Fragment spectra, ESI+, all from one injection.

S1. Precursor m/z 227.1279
+++, over 33%:
71.049 [C4H7O+]	97.101 [C7H13+]	99.044 [C5H7O2+]	107.086 [C8H11+]	109.101 [C8H13+]	123.080 [C8H11O+]	125.096 [C8H13O+]	133.101 [C10H13+]	151.112 [C10H15O+]	191.143	209.154	227.128 [C12H19O4+ precursor]
++, 8 to 33%:
81.070 [C6H9+]	93.070 [C7H9+]	95.086 [C7H11+]	99.080 [C6H11O+]	135.080 [C9H11O+]	149.132 [C11H17+]	153.091 [C9H13O2+]	167.143	173.132	189.112 [C9H17O4+]
Annotation: Ion formula C12H19O4+; adduct and structure open. Possibly formed in the source. (p = 0.98). RT = 187 s

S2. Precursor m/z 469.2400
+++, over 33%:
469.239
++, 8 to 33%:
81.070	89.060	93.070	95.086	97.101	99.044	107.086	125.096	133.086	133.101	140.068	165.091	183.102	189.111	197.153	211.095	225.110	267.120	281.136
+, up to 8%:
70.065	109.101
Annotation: Fragments with one fitting formula: 133.101 C10H13+, 109.101 C8H13+, 107.086 C8H11+, 97.101 C7H13+, 95.086 C7H11+, 93.070 C7H9+, 89.060 C4H9O2+, 81.070 C6H9+, 70.065 C4H8N+. RT = 191 s

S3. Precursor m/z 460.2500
+++, over 33%:
59.050 [C3H7O+]	83.049 [C5H7O+]	95.086 [C7H11+]	99.044 [C5H7O2+]	107.086 [C8H11+]	123.080 [C8H11O+]	125.096 [C8H13O+]	199.096 [C10H15O4+]	217.107 [C10H17O5+]	227.128 [C12H19O4+]	425.212
++, 8 to 33%:
71.050 [C4H7O+]	81.070 [C6H9+]	93.070 [C7H9+]	97.065 [C6H9O+]	109.065 [C7H9O+]	111.081 [C7H11O+]	121.101 [C9H13+]	135.117 [C10H15+]	143.070 [C7H11O3+]	153.091 [C9H13O2+]	163.112 [C11H15O+]
Annotation: Ion formula probably C22H38NO9+. (p = 0.78). RT = 185 s

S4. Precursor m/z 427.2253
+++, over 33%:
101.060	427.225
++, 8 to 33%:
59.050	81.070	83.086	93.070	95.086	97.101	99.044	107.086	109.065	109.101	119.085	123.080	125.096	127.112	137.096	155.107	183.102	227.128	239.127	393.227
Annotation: Fragments with one fitting formula: 119.085 C9H11+, 109.101 C8H13+, 107.086 C8H11+, 97.101 C7H13+, 95.086 C7H11+, 93.070 C7H9+, 83.086 C6H11+, 81.070 C6H9+, 59.050 C3H7O+. Ranked ion formulas (unconfirmed): C22H36O6P+, score 0.42. RT = 190 s

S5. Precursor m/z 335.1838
+++, over 33%:
335.183 [C17H28NaO5+ precursor]
++, 8 to 33%:
81.070 [C6H9+]	83.086 [C6H11+]	95.086 [C7H11+]	107.086 [C8H11+]	111.080 [C7H11O+]	125.096 [C8H13O+]	129.091 [C7H13O2+]	175.097 [C8H15O4+]
+, up to 8%:
55.055 [C4H7+]	69.070 [C5H9+]	93.070 [C7H9+]	97.101 [C7H13+]	99.044 [C5H7O2+]	109.101 [C8H13+]	123.080 [C8H11O+]	139.075 [C8H11O2+]	149.059 [C9H9O2+]	157.086 [C8H13O3+]	169.158 [C11H21O+]	189.112 [C9H17O4+]	318.243
Annotation: C17H28NaO5+; most likely C17H28O5 as [M+Na]+. No structure assigned. (p = 0.79). RT = 192 s

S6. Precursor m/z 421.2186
+++, over 33%:
97.101 [C7H13+]	125.096 [C8H13O+]	189.112 [C9H17O4+]	387.238	421.217 [C21H34NaO7+ precursor]
++, 8 to 33%:
55.055 [C4H7+]	67.055 [C5H7+]	81.070 [C6H9+]	83.086 [C6H11+]	93.070 [C7H9+]	95.086 [C7H11+]	107.086 [C8H11+]	109.101 [C8H13+]	123.042 [C5H8NaO2+]	143.107 [C8H15O2+]	153.091 [C9H13O2+]	171.102 [C9H15O3+]	173.118 [C9H17O3+]	227.128 [C12H19O4+]	245.138 [C12H21O5+]	369.227	385.223 [C20H33O7+]
Annotation: Ion formula probably C21H34NaO7+. This ion alone may not settle the call. (p = 0.68). RT = 190 s

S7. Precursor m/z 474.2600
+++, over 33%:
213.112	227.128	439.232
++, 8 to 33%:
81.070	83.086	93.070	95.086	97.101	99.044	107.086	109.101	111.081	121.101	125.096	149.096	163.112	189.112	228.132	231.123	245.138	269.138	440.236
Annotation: Fragments with one fitting formula: 121.101 C9H13+, 109.101 C8H13+, 107.086 C8H11+, 97.101 C7H13+, 95.086 C7H11+, 93.070 C7H9+, 83.086 C6H11+, 81.070 C6H9+. RT = 191 s

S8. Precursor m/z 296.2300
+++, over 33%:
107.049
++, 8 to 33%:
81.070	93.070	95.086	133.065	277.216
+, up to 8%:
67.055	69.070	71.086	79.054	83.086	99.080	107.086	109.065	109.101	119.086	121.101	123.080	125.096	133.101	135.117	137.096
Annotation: Tentatively the lipid FA 18:3;O (C18H30O3, [M+H]+). What was isolated is the M+1 isotope of that ion. (p = 0.56). RT = 190 s

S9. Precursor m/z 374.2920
+++, over 33%:
59.050 [C3H7O+]	69.034 [C4H5O+]	81.070 [C6H9+]	93.070 [C7H9+]	95.086 [C7H11+]	97.028 [C5H5O2+]	99.044 [C5H7O2+]	99.081 [C6H11O+]	107.086 [C8H11+]	109.101 [C8H13+]	113.060 [C6H9O2+]	123.080 [C8H11O+]	125.096 [C8H13O+]	133.101 [C10H13+]	137.096 [C9H13O+]	149.096 [C10H13O+]	155.107 [C9H15O2+]	185.081 [C9H13O4+]	227.128	275.200 [C18H27O2+]	293.211 [C18H29O3+]	339.181
Annotation: Ion formula probably C20H40NO5+. (p = 0.56). RT = 188 s

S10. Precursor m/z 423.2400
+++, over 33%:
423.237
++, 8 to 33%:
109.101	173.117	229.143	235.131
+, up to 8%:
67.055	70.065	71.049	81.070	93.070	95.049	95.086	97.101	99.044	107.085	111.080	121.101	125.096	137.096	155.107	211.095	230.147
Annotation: Fragments with one fitting formula: 121.101 C9H13+, 109.101 C8H13+, 107.085 C8H11+, 97.101 C7H13+, 95.086 C7H11+, 93.070 C7H9+, 81.070 C6H9+, 70.065 C4H8N+, 67.055 C5H7+. Ranked ion formulas (unconfirmed): C24H31N4O3+, score 0.11. RT = 186 s

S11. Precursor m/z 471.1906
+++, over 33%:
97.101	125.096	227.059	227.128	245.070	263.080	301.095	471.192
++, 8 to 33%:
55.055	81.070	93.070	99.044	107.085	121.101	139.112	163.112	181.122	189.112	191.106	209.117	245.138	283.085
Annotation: Fragments with one fitting formula: 121.101 C9H13+, 107.085 C8H11+, 97.101 C7H13+, 93.070 C7H9+, 81.070 C6H9+, 55.055 C4H7+. RT = 185 s

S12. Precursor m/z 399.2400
+++, over 33%:
67.055 [C5H7+]	71.049 [C4H7O+]	71.086 [C5H11+]	81.070 [C6H9+]	83.086 [C6H11+]	93.070 [C7H9+]	95.086 [C7H11+]	97.101 [C7H13+]	99.044 [C5H7O2+]	107.086 [C8H11+]	109.101 [C8H13+]	111.081 [C7H11O+]	119.085 [C9H11+]	121.101 [C9H13+]	125.096 [C8H13O+]	137.096 [C9H13O+]	149.060 [C9H9O2+]	189.112 [C9H17O4+]	191.107 [C12H15O2+]	227.128 [C12H19O4+]	289.179 [C18H25O3+]	399.236 [C21H35O7+ precursor]
Annotation: Ion formula probably C21H35O7+. (p = 0.74). RT = 192 s

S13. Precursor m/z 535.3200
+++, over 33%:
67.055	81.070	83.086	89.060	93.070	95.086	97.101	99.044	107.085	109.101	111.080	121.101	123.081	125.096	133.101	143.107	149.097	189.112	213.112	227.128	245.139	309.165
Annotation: Fragments with one fitting formula: 149.097 C10H13O+, 143.107 C8H15O2+, 133.101 C10H13+, 121.101 C9H13+, 109.101 C8H13+, 107.085 C8H11+, 97.101 C7H13+, 95.086 C7H11+, 93.070 C7H9+, 89.060 C4H9O2+, 83.086 C6H11+, 81.070 C6H9+, 67.055 C5H7+. Ranked ion formulas (unconfirmed): C29H47N2O5S+, score 0.24. RT = 189 s

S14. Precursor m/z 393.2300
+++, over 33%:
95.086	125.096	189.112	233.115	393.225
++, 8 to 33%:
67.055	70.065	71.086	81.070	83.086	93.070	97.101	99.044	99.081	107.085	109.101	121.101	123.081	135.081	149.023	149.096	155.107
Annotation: Fragments with one fitting formula: 121.101 C9H13+, 109.101 C8H13+, 107.085 C8H11+, 97.101 C7H13+, 95.086 C7H11+, 93.070 C7H9+, 83.086 C6H11+, 81.070 C6H9+, 71.086 C5H11+, 70.065 C4H8N+, 67.055 C5H7+. RT = 189 s

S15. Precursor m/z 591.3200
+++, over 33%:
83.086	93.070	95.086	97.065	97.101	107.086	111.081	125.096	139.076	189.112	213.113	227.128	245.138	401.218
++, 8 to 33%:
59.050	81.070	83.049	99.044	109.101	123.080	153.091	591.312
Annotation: Fragments with one fitting formula: 109.101 C8H13+, 107.086 C8H11+, 97.101 C7H13+, 95.086 C7H11+, 93.070 C7H9+, 83.086 C6H11+, 81.070 C6H9+, 59.050 C3H7O+. Ranked ion formulas (unconfirmed): C25H51O15+, score 0.18; C32H47O10+, score 0.08. RT = 191 s

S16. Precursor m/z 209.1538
+++, over 33%:
71.049 [C4H7O+]	84.960	99.044 [C5H7O2+]	123.080 [C8H11O+]	133.101 [C10H13+]	143.997	151.112 [C10H15O+]
++, 8 to 33%:
81.070 [C6H9+]	93.070 [C7H9+]	95.086 [C7H11+]	102.970	107.086 [C8H11+]	109.101 [C8H13+]	121.101 [C9H13+]	125.986	135.081 [C9H11O+]	139.039	149.132 [C11H17+]	153.091 [C9H13O2+]	173.133 [C13H17+]	191.143 [C13H19O+]	209.154 [C13H21O2+ precursor]
Annotation: C13H21O2+; most likely C13H20O2 as [M+H]+. No structure assigned. (p = 0.79). RT = 187 s.
Candidates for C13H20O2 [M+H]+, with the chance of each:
CC(=O)C=CC12OC1(C)CCCC2(C)C, p=0.07
CC(=O)C=CC1C(C)=CC(O)CC1(C)C, p=0.06
other, p=0.87

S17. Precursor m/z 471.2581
+++, over 33%:
97.101 [C7H13+]	99.044 [C5H7O2+]	111.044 [C6H7O2+]	125.096 [C8H13O+]	163.112 [C11H15O+]	181.122 [C11H17O2+]	191.107 [C12H15O2+]	227.128 [C12H19O4+]	471.258 [C24H39O9+ precursor]
++, 8 to 33%:
67.055 [C5H7+]	81.070 [C6H9+]	83.086 [C6H11+]	93.070 [C7H9+]	95.086 [C7H11+]	107.086 [C8H11+]	109.065 [C7H9O+]	109.101 [C8H13+]	111.080 [C7H11O+]	121.101 [C9H13+]	140.068	189.112 [C9H17O4+]	209.117 [C12H17O3+]
Annotation: Ion formula probably C24H39O9+. (p = 0.88). RT = 188 s

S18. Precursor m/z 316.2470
+++, over 33%:
149.060 [C9H9O2+]
++, 8 to 33%:
55.055 [C4H7+]	59.050 [C3H7O+]	81.070 [C6H9+]	83.086 [C6H11+]	93.070 [C7H9+]	95.086 [C7H11+]	97.101 [C7H13+]	105.034 [C7H5O+]	107.086 [C8H11+]	109.101 [C8H13+]	111.080 [C7H11O+]	125.096 [C8H13O+]	129.091 [C7H13O2+]	150.063	175.097 [C8H15O4+]	189.112 [C9H17O4+]
+, up to 8%:
67.055 [C5H7+]	69.070 [C5H9+]	157.086 [C8H13O3+]	209.060	253.086
Annotation: Ion formula probably C17H34NO4+. This scan alone may not settle the call. (p = 0.88). RT = 189 s

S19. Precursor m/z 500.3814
+++, over 33%:
59.050 [C3H7O+]	117.091 [C6H13O2+]
++, 8 to 33%:
175.133 [C9H19O3+]
+, up to 8%:
57.034 [C3H5O+]	60.053	99.044	99.080	115.075 [C6H11O2+]	118.094	125.096	233.175 [C12H25O4+]	447.348
Annotation: Likely PPG (8), CC(O)COC(C)COC(C)COC(C)COC(C)COC(C)COC(C)COC(C)CO (C24H50O9, [M+NH4]+). Class: Organooxygen compounds. (p = 0.71). RT = 186 s.
Candidates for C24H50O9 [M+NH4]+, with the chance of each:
PPG (8), CC(O)COC(C)COC(C)COC(C)COC(C)COC(C)COC(C)COC(C)CO, p=0.71
CC(O)COC(C)COC(C)COC(C)COCC(C)OCC(C)OCC(C)OCC(C)O, p=0.06
other, p=0.23

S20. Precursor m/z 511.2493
+++, over 33%:
511.250 [C24H40NaO10+ precursor]
++, 8 to 33%:
267.120 [C12H20NaO5+]
+, up to 8%:
59.050 [C3H7O+]	81.070 [C6H9+]	93.070 [C7H9+]	95.086 [C7H11+]	99.044 [C5H7O2+]	107.049 [C7H7O+]	107.086 [C8H11+]	109.065 [C7H9O+]	109.101 [C8H13+]	123.081 [C8H11O+]	125.096 [C8H13O+]	127.075 [C7H11O2+]	131.070 [C6H11O3+]	137.060 [C8H9O2+]	183.102 [C10H15O3+]	184.074 [C9H12O4+•]	293.152	323.147 [C15H24NaO6+]	429.204	459.218 [C20H36NaO10+]
Annotation: Ion formula probably C24H40NaO10+. (p = 0.78). RT = 186 s

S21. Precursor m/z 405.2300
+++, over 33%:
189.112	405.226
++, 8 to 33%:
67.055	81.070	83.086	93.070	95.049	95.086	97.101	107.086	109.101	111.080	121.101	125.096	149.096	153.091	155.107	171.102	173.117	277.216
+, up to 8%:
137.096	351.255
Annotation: Fragments with one fitting formula: 121.101 C9H13+, 109.101 C8H13+, 107.086 C8H11+, 97.101 C7H13+, 95.086 C7H11+, 93.070 C7H9+, 83.086 C6H11+, 81.070 C6H9+, 67.055 C5H7+. Ranked ion formulas (unconfirmed): C20H37O6S+, score 0.09. RT = 187 s

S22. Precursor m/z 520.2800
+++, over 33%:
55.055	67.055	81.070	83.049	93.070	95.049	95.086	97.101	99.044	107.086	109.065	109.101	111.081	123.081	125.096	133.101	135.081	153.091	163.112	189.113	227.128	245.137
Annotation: Fragments with one fitting formula: 133.101 C10H13+, 109.101 C8H13+, 107.086 C8H11+, 97.101 C7H13+, 95.086 C7H11+, 93.070 C7H9+, 81.070 C6H9+, 67.055 C5H7+, 55.055 C4H7+. RT = 188 s

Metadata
Species: Homo sapiens
Instrument: Q Exactive
Extract: ethanol-water (9:1)
Time: day 1
Method: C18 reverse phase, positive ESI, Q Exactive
Material: oral cavity swab
